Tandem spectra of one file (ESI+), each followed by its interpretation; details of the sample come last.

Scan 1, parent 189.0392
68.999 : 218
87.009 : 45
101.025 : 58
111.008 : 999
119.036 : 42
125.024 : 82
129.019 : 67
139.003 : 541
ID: Likely formula C7H8O6 ([M+H]+, ion C7H9O6+). RT = 0.5 min.
Chance of each structure for C7H8O6 [M+H]+: 2-(methoxycarbonylmethyl)but-2-enedioic acid, COC(=O)CC(=CC(=O)O)C(=O)O 10%; 3-(methoxycarbonyl)pent-2-enedioic acid, COC(=O)C(=CC(=O)O)CC(=O)O 6%; other 84%

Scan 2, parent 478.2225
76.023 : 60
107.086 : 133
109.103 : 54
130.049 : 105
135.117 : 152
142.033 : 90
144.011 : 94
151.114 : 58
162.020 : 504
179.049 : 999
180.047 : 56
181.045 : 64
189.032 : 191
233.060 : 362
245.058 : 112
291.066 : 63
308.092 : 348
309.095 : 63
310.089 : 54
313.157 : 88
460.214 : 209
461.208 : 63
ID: Likely formula C20H35N3O8S ([M+H]+, ion C20H36N3O8S+). RT = 3.1 min.
Chance of each structure for C20H35N3O8S [M+H]+: CCCCCCC(O)C(CC=O)SCC(NC(=O)CCC(N)C(=O)O)C(=O)NCC(=O)O 17%; other 83%

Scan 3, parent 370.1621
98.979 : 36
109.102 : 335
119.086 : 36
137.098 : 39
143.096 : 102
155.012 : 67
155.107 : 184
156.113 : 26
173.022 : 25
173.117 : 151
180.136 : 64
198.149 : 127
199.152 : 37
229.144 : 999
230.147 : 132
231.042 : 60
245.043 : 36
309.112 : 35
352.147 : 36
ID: Tentatively the lipid LPE 9:1;O (C14H28NO8P, [M+H]+). RT = 3.5 min

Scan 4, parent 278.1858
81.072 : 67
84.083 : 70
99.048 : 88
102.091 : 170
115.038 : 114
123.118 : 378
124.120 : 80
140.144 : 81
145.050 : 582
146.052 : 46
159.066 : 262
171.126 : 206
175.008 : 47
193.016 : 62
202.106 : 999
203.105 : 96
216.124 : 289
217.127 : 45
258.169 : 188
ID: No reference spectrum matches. No confident formula. Low-mass fragments fit 140.144 C9H18N+, 102.091 C5H12NO+. RT = 3.5 min

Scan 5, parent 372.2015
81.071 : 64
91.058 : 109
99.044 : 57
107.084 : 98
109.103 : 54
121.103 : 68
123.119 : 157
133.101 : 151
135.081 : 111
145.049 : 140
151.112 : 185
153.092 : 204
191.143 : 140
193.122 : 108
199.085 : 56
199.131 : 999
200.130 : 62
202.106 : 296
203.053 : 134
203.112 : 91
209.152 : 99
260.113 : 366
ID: Tentative composition C18H30NO7+. This ion alone may not settle the call. RT = 3.5 min

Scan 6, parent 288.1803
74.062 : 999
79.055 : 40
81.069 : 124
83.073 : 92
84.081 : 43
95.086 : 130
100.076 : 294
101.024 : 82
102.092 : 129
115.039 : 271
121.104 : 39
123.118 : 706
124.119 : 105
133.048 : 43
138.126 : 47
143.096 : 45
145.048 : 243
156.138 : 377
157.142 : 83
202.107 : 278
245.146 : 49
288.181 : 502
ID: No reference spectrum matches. No confident formula. Mass differences fit C5H8O4 to 156.138. Low-mass fragments fit 123.118 C9H15+, 115.039 C5H7O3+, 102.092 C5H12NO+, 100.076 C5H10NO+, 95.086 C7H11+. RT = 3.6 min

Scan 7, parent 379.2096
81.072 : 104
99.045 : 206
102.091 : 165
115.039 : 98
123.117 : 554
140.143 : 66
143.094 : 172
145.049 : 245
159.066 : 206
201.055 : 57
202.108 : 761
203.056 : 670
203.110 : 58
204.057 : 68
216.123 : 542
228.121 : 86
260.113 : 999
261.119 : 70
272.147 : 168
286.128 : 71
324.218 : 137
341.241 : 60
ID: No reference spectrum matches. No confident formula. Low-mass fragments fit 159.066 C7H11O4+, 140.143 C9H18N+, 123.117 C9H15+, 115.039 C5H7O3+, 99.045 C5H7O2+. RT = 3.8 min

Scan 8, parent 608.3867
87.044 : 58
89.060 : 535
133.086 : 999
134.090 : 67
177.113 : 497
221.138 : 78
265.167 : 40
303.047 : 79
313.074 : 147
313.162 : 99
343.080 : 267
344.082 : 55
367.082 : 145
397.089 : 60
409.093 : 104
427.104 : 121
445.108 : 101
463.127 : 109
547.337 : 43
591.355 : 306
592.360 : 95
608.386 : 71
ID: [M+NH4]+ of C26H54O14, probably HO-PEG13-OH, OCCOCCOCCOCCOCCOCCOCCOCCOCCOCCOCCOCCOCCO. RT = 3.9 min.
Chance of each structure for C26H54O14 [M+NH4]+: HO-PEG13-OH, OCCOCCOCCOCCOCCOCCOCCOCCOCCOCCOCCOCCOCCO 85%; other 15%

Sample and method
Source given for the study: food metagenome
Instrument: maXis
Study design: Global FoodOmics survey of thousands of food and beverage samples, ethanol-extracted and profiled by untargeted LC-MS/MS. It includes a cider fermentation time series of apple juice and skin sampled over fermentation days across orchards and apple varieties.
Run details: method: C18 reverse phase, positive ESI, maXis Impact HD; material: beverage; extract: ethanol-water
Study: GFOP - Food - Plate1-26;28
Keywords: Food, Global FoodOmics, GFOP, Beverage
Repository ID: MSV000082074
